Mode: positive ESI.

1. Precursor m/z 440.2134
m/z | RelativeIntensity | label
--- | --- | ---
70.029 | 0.133 | C3H4NO+
70.066 | 0.562 | C4H8N+
72.082 | 0.239 | 
84.044 | 0.122 | C4H6NO+
87.053 | 0.187 | 
116.070 | 0.294 | C5H10NO2+
132.064 | 0.154 | 
167.081 | 0.173 | C8H11N2O2+
171.075 | 0.175 | 
183.111 | 1.000 | 
195.072 | 0.206 | C4H11N4O5+
195.081 | 0.306 | C14H11O+
196.057 | 0.652 | C4H10N3O6+
211.105 | 0.368 | C5H15N4O5+
212.100 | 0.156 | 
213.080 | 0.136 | 
213.098 | 0.303 | 
230.116 | 0.263 | 
231.127 | 0.275 | 
232.083 | 0.183 | 
234.125 | 0.123 | C12H16N3O2+
280.130 | 0.202 | C13H18N3O4+ loss of C6H12N2O3
309.167 | 0.141 | C12H25N2O7+ loss of C7H5N3
320.118 | 0.287 | C10H18N5O7+ loss of C9H12
325.152 | 0.866 | C14H21N4O5+ loss of C5H9NO2
326.143 | 0.169 | 
422.189 | 0.330 | 
423.198 | 0.248 | 
Annotation?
C19H30N5O7+; most likely C19H29N5O7 as [M+H]+. No structure assigned. This scan alone may not settle the call. Eluted at 204 s.

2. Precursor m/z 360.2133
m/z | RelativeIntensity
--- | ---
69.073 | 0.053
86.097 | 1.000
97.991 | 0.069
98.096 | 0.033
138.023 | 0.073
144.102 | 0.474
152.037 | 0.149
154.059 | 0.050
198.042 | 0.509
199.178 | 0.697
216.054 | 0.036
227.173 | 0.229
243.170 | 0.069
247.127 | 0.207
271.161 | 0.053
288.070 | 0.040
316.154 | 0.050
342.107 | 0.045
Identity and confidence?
C16H30N3O6+; most likely C16H29N3O6 as [M+H]+. No structure assigned. Eluted at 197 s.

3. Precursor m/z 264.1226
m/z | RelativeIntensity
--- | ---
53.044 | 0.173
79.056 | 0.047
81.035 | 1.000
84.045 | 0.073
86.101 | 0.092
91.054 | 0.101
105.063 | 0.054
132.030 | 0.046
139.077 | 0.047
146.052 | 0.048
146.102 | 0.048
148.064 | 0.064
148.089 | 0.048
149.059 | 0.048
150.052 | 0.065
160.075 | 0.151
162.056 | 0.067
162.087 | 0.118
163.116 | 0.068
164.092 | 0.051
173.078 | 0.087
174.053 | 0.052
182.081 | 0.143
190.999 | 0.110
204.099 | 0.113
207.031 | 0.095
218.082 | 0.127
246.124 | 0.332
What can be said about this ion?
Ion formula probably C14H18NO4+. Some main peaks are unassigned, so the spectrum may be mixed. Eluted at 209 s.

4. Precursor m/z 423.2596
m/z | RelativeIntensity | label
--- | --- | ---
70.067 | 0.350 | 
120.082 | 0.262 | 
126.051 | 0.235 | 
129.104 | 0.153 | 
162.063 | 0.152 | 
183.144 | 0.304 | 
185.066 | 0.163 | C6H9N4O3+
200.075 | 0.169 | 
202.102 | 0.170 | 
211.145 | 0.478 | C11H19N2O2+
213.124 | 1.000 | C10H17N2O3+
215.105 | 0.175 | 
216.105 | 0.132 | 
221.131 | 0.222 | 
222.130 | 0.134 | C16H16N+
231.120 | 0.136 | 
247.147 | 0.141 | C19H19+ loss of C2H16N4O5
263.136 | 0.194 | C9H19N4O5+ loss of C12H16
264.093 | 0.535 | 
264.131 | 0.219 | 
267.071 | 0.147 | C10H11N4O5+ loss of C11H24
291.081 | 0.204 | 
291.111 | 0.255 | 
310.168 | 0.708 | 
310.187 | 0.474 | 
379.158 | 0.233 | 
405.203 | 0.181 | 
423.264 | 0.612 | precursor
Which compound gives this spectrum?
Ion formula probably C21H35N4O5+. Eluted at 200 s.
Ranked candidates for C21H34N4O5 [M+H]+: CCC(C)C(NC(=O)C1CCCN1)C(=O)N1CCCC1C(=O)N1CCCC1C(=O)O (in silico), p=0.05; CC(C)CC(NC(=O)C1CCCN1)C(=O)N1CCCC1C(=O)N1CCCC1C(=O)O (in silico), p=0.03; CCC(C)C(N)C(=O)N1CCCC1C(=O)N1CCCC1C(=O)N1CCCC1C(=O)O (in silico), p=0.03; other, p=0.89

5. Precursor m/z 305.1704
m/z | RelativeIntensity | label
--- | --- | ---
56.051 | 0.092 | 
70.067 | 0.086 | 
72.082 | 0.074 | C4H10N+
82.066 | 0.211 | C5H8N+
84.082 | 0.058 | 
86.099 | 0.092 | 
100.076 | 1.000 | C5H10NO+
122.062 | 0.061 | 
130.068 | 0.068 | 
132.051 | 0.073 | 
139.077 | 0.098 | 
141.060 | 0.094 | 
144.061 | 0.086 | 
146.081 | 0.491 | C6H12NO3+ loss of C7H13NO3
164.104 | 0.132 | 
169.132 | 0.062 | C9H17N2O+ loss of C4H8O5
195.112 | 0.155 | C10H15N2O2+ loss of C3H10O4
210.112 | 0.156 | C11H16NO3+ loss of C2H9NO3
213.158 | 0.064 | C11H21N2O2+ loss of C2H4O4
215.138 | 0.082 | C10H19N2O3+ loss of C3H6O3
241.122 | 0.160 | 
241.134 | 0.062 | 
241.146 | 0.062 | 
242.130 | 0.080 | 
259.103 | 0.122 | 
259.124 | 0.077 | 
259.159 | 0.344 | 
287.151 | 0.074 | 
Which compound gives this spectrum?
Ion formula probably C13H25N2O6+. Eluted at 205 s.

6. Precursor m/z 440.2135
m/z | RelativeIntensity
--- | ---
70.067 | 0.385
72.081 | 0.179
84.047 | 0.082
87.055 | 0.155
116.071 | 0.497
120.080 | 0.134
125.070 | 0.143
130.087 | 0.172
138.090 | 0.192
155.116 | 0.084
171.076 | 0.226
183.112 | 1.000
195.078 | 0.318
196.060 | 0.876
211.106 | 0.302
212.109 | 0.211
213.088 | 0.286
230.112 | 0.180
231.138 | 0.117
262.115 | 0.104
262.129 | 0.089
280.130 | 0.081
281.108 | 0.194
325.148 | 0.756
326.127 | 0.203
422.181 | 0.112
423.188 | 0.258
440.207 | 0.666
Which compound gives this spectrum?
Mass differences fit NH3 to 423.188. Low-mass fragments fit 130.087 C6H12NO2+, 116.071 C5H10NO2+, 87.055 C3H7N2O+, 72.081 C4H10N+. Eluted at 198 s.

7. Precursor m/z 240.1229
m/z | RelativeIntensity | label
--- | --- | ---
53.043 | 0.076 | 
55.019 | 0.044 | C3H3O+ loss of C9H15NO3
55.025 | 0.039 | 
59.057 | 0.046 | 
65.042 | 0.034 | 
69.071 | 0.081 | C5H9+ loss of C7H9NO4
73.029 | 0.051 | C3H5O2+ loss of C9H13NO2
73.065 | 0.051 | C4H9O+ loss of C8H9NO3
80.052 | 0.322 | 
82.058 | 0.052 | 
108.045 | 0.559 | C6H6NO+ loss of C6H12O3
110.058 | 0.084 | 
120.045 | 0.161 | C7H6NO+ loss of C5H12O3
122.059 | 0.069 | C7H8NO+ loss of C5H10O3
124.067 | 0.045 | 
126.053 | 0.045 | 
134.100 | 0.070 | 
138.054 | 0.120 | C7H8NO2+ loss of C5H10O2
138.091 | 0.035 | 
148.037 | 0.061 | 
148.078 | 0.052 | 
148.111 | 0.094 | C10H14N+ loss of C2H4O4
166.048 | 0.750 | 
194.113 | 0.347 | 
204.081 | 0.064 | 
207.086 | 0.058 | 
222.114 | 1.000 | C12H16NO3+ loss of H2O
240.122 | 0.541 | precursor
What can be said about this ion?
C12H18NO4+; most likely C12H17NO4 as [M+H]+. No structure assigned. Eluted at 196 s.

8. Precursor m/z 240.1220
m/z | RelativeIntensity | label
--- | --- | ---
53.041 | 0.125 | 
55.020 | 0.119 | 
66.036 | 0.061 | 
69.036 | 0.044 | 
73.032 | 0.133 | 
77.038 | 0.038 | 
80.049 | 0.067 | C5H6N+ loss of C7H12O4
81.038 | 0.058 | 
84.083 | 0.039 | 
92.053 | 0.077 | 
94.072 | 0.052 | 
108.044 | 1.000 | C6H6NO+ loss of C6H12O3
109.080 | 0.046 | 
126.056 | 0.054 | C6H8NO2+ loss of C6H10O2
127.053 | 0.048 | C10H7+ loss of C2H11NO4
136.077 | 0.037 | 
148.042 | 0.065 | 
148.047 | 0.039 | 
150.049 | 0.039 | 
153.095 | 0.060 | 
154.079 | 0.080 | 
154.094 | 0.040 | 
155.091 | 0.073 | 
180.071 | 0.043 | 
194.118 | 0.045 | C11H16NO2+ loss of CH2O2
194.132 | 0.045 | 
204.076 | 0.046 | 
240.125 | 0.785 | precursor
What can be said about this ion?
C12H18NO4+; most likely C12H17NO4 as [M+H]+. No structure assigned. Eluted at 208 s.

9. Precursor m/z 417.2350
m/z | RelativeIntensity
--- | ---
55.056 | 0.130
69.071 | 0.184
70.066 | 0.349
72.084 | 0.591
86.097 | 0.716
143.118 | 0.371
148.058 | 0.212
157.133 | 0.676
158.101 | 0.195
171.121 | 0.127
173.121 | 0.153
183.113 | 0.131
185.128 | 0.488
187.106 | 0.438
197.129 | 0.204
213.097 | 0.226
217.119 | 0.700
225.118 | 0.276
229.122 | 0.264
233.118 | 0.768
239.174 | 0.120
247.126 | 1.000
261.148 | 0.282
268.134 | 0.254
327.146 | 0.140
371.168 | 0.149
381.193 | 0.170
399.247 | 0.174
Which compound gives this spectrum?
Low-mass fragments fit 86.097 C5H12N+, 70.066 C4H8N+, 69.071 C5H9+. Eluted at 195 s.

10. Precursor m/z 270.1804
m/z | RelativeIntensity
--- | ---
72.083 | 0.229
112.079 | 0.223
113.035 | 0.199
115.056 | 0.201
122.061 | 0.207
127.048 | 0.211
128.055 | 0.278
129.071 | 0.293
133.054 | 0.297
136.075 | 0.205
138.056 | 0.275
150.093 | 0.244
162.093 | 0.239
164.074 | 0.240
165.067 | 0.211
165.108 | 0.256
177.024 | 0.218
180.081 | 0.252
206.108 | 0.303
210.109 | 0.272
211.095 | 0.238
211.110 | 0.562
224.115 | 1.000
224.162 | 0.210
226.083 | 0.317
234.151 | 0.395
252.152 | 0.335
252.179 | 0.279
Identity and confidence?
Low-mass fragments fit 138.056 C7H8NO2+, 122.061 C7H8NO+. Eluted at 206 s.

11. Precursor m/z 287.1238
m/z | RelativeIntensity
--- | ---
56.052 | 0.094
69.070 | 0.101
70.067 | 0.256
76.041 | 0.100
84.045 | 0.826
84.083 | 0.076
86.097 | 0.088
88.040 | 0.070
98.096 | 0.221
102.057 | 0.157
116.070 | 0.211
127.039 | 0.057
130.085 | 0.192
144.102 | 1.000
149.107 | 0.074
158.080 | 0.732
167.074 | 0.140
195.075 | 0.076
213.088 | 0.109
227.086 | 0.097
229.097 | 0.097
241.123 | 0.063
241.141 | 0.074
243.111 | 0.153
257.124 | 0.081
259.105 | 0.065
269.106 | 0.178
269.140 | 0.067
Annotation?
Mass differences fit C8H13NO5 to 84.045. Low-mass fragments fit 149.107 C9H13N2+, 116.070 C5H10NO2+, 98.096 C6H12N+, 88.040 C3H6NO2+, 86.097 C5H12N+, 84.045 C4H6NO+, 69.070 C5H9+. Tentative formulas, best first: C13H15N6O2+ 0.14. Eluted at 204 s.

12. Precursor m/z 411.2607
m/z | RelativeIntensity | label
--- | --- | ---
70.067 | 0.295 | 
72.082 | 0.072 | C4H10N+
116.071 | 0.102 | C5H10NO2+
171.148 | 0.086 | C9H19N2O+
199.145 | 0.038 | 
213.123 | 1.000 | C10H17N2O3+ loss of C10H18N2O2
What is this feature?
Likely CC(C)C(N)C(=O)NC(C(=O)N1CCCC1C(=O)N1CCCC1C(=O)O)C(C)C or a close isomer (C20H34N4O5, [M+H]+). Class: Polypeptides. Eluted at 194 s.
Ranked candidates for C20H34N4O5 [M+H]+: CC(C)C(N)C(=O)NC(C(=O)N1CCCC1C(=O)N1CCCC1C(=O)O)C(C)C, p=0.76; other, p=0.24

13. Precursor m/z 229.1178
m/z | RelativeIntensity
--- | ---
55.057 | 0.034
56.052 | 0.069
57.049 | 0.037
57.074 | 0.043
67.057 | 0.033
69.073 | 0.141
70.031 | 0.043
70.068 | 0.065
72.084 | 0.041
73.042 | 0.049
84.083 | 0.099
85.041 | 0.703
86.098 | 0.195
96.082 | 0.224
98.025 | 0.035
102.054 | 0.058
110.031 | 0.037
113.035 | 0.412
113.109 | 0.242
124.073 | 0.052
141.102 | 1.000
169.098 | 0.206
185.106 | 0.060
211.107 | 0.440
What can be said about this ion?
Mass differences fit H2O to 211.107, C2H4O2 to 169.098. Low-mass fragments fit 102.054 C4H8NO2+, 96.082 C6H10N+. Eluted at 198 s.

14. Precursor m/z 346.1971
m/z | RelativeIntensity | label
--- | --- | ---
55.057 | 0.094 | 
56.052 | 0.130 | 
70.067 | 0.074 | 
72.082 | 0.696 | 
84.045 | 0.139 | C4H6NO+
102.056 | 0.474 | C4H8NO2+
110.099 | 0.040 | 
118.087 | 0.069 | C5H12NO2+
127.056 | 0.032 | 
155.117 | 0.100 | C8H15N2O+ loss of C7H13NO5
167.053 | 0.033 | 
183.113 | 0.270 | C9H15N2O2+ loss of C6H13NO4
201.123 | 1.000 | C9H17N2O3+ loss of C6H11NO3
203.115 | 0.048 | 
211.105 | 0.055 | 
217.154 | 0.089 | C10H21N2O3+ loss of C5H7NO3
227.135 | 0.058 | 
229.117 | 0.750 | C10H17N2O4+ loss of C5H11NO2
231.120 | 0.039 | 
247.109 | 0.068 | C13H15N2O3+ loss of C2H13NO3
256.137 | 0.033 | 
282.157 | 0.037 | 
300.069 | 0.055 | 
346.196 | 0.044 | precursor
Identity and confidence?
C15H28N3O6+; most likely C15H27N3O6 as [M+H]+. No structure assigned. Eluted at 204 s.
Ranked candidates for C15H27N3O6 [M+H]+: Val-Glu-Val, CC(C)C(N)C(=O)NC(CCC(=O)O)C(=O)NC(C(=O)O)C(C)C, p=0.28; Glu-Val-Val, CC(C)C(NC(=O)C(NC(=O)C(N)CCC(=O)O)C(C)C)C(=O)O, p=0.10; other, p=0.62

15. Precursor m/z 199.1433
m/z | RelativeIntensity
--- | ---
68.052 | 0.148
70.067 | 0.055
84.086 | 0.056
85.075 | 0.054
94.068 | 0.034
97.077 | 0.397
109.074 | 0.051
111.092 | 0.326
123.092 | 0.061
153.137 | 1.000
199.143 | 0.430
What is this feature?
Mass differences fit CH2O2 to 153.137. Low-mass fragments fit 123.092 C7H11N2+, 111.092 C6H11N2+, 97.077 C5H9N2+, 85.075 C4H9N2+. Eluted at 195 s.

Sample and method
Source given for the study: vinegar
Mass spectrometer: Agilent 5977B,  TripleTOF5600
Run details: material: commercial vinegar
Data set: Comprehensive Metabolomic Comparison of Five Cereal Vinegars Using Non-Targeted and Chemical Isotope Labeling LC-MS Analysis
Tags: GC-MS, LC-MS
